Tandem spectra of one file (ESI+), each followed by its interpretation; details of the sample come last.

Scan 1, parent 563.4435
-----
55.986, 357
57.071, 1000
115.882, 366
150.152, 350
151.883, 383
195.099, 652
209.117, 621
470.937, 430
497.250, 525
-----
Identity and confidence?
Best ion formula, uncertain: C36H60NaO3+. This scan alone may not settle the call. Elutes at 20.4 min.

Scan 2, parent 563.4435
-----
57.071, 1000 C4H9+
69.071, 401 C5H9+
81.071, 519 C6H9+
95.086, 607 C7H11+
153.054, 432 C8H9O3+
195.099, 822 C9H16NaO3+
209.117, 530 C12H17O3+
-----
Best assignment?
Likely formula C36H60O3 ([M+Na]+, ion C36H60NaO3+). Likely class: Steroids and steroid derivatives. This scan alone may not settle the call. Elutes at 20.4 min.
Ranked candidates for C36H60O3 [M+Na]+: 0.12 CC(=O)CCCCCCC(=O)OC1CCC2(C)C(=CCC3C2CCC2(C)C(C(C)CCCC(C)C)CCC32)C1; 0.11 CC(C)CCCC(C)C1CCC2C3CC=C4CC(OC(=O)CCCCCCCC=O)CCC4(C)C3CCC12C; 0.77 none of these

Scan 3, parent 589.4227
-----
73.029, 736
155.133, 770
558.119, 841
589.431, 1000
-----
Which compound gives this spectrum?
Best ion formula, uncertain: C32H62O7P+. This scan alone may not settle the call. Elutes at 20.3 min.

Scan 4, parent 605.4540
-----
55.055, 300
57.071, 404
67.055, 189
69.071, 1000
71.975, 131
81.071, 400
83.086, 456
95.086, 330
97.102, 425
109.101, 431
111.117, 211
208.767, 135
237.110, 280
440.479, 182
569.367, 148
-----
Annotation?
By mass alone: 111.117 C8H15+, 109.101 C8H13+, 97.102 C7H13+, 95.086 C7H11+, 83.086 C6H11+, 81.071 C6H9+, 69.071 C5H9+. Elutes at 20.2 min.

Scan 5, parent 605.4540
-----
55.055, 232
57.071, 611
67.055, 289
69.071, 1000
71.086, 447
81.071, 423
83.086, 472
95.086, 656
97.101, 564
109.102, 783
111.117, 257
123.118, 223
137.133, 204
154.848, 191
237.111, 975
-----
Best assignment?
By mass alone: 137.133 C10H17+, 123.118 C9H15+, 111.117 C8H15+, 109.102 C8H13+, 97.101 C7H13+, 95.086 C7H11+, 83.086 C6H11+, 81.071 C6H9+. Elutes at 20.2 min.

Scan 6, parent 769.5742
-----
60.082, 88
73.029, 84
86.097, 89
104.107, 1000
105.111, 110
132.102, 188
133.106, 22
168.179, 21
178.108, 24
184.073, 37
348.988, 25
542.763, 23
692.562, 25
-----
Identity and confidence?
By mass alone: 132.102 C6H14NO2+, 104.107 C5H14NO+, 86.097 C5H12N+, 73.029 C3H5O2+. Elutes at 20.5 min.

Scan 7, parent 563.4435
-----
83.086, 392 C6H11+
95.086, 507 C7H11+
109.101, 479 C8H13+
195.099, 1000 C9H16NaO3+
206.076, 339
209.115, 386 C10H18NaO3+
-----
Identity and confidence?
Likely formula C36H60O3 ([M+Na]+, ion C36H60NaO3+). Likely class: Steroids and steroid derivatives. This scan alone may not settle the call. Elutes at 20.5 min.
Ranked candidates for C36H60O3 [M+Na]+: 0.12 CC(=O)CCCCCCC(=O)OC1CCC2(C)C(=CCC3C2CCC2(C)C(C(C)CCCC(C)C)CCC32)C1; 0.11 CC(C)CCCC(C)C1CCC2C3CC=C4CC(OC(=O)CCCCCCCC=O)CCC4(C)C3CCC12C; 0.77 none of these

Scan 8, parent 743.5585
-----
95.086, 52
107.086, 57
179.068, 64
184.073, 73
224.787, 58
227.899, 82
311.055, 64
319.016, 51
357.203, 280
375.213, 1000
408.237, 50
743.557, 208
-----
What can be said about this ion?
By mass alone: 107.086 C8H11+, 95.086 C7H11+. Elutes at 20.4 min.

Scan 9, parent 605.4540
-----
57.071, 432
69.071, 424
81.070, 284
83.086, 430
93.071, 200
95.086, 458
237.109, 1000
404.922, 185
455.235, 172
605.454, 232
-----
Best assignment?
By mass alone: 95.086 C7H11+, 83.086 C6H11+, 81.070 C6H9+. Elutes at 20.3 min.

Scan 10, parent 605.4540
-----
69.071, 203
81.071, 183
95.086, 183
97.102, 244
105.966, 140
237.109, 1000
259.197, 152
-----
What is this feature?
By mass alone: 97.102 C7H13+, 95.086 C7H11+, 81.071 C6H9+, 69.071 C5H9+. Elutes at 20.3 min.

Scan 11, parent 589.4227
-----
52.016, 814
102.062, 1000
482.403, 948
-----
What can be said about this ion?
Best ion formula, uncertain: C32H62O7P+. This scan alone may not settle the call. Elutes at 20.1 min.

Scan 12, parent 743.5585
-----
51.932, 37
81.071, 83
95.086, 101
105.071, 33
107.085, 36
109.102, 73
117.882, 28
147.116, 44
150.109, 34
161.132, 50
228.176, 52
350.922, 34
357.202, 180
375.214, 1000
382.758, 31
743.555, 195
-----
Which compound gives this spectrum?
By mass alone: 109.102 C8H13+, 95.086 C7H11+. Elutes at 20.5 min.

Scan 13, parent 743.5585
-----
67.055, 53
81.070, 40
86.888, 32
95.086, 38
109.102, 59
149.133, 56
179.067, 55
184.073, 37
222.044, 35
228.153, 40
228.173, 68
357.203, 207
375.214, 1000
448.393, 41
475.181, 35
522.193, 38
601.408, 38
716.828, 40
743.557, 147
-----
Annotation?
By mass alone: 149.133 C11H17+, 109.102 C8H13+. Elutes at 20.5 min.

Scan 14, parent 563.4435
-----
57.071, 1000 C4H9+
95.086, 604 C7H11+
149.059, 520 C9H9O2+
167.966, 503
209.117, 612 C12H17O3+
379.652, 501
385.444, 447
386.331, 481
410.830, 424
-----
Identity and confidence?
Likely formula C36H60O3 ([M+Na]+, ion C36H60NaO3+). Likely class: Steroids and steroid derivatives. This scan alone may not settle the call. Elutes at 20.2 min.
Ranked candidates for C36H60O3 [M+Na]+: 0.12 CC(=O)CCCCCCC(=O)OC1CCC2(C)C(=CCC3C2CCC2(C)C(C(C)CCCC(C)C)CCC32)C1; 0.11 CC(C)CCCC(C)C1CCC2C3CC=C4CC(OC(=O)CCCCCCCC=O)CCC4(C)C3CCC12C; 0.77 none of these

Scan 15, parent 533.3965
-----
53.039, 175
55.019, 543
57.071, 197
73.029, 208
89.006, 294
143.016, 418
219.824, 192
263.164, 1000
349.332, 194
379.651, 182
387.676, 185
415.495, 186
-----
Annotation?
By mass alone: 73.029 C3H5O2+, 53.039 C4H5+. Elutes at 20.1 min.

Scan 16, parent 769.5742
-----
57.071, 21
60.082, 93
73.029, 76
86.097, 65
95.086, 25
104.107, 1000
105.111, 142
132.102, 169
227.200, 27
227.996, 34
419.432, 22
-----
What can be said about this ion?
By mass alone: 132.102 C6H14NO2+, 104.107 C5H14NO+, 86.097 C5H12N+, 73.029 C3H5O2+. Elutes at 20.4 min.

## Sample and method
Source: Homo sapiens
Acquired on: Q Exactive Plus
Clinical group: lean, no diabetes
Extract: MTBE/methanol
Material: blood plasma
Title: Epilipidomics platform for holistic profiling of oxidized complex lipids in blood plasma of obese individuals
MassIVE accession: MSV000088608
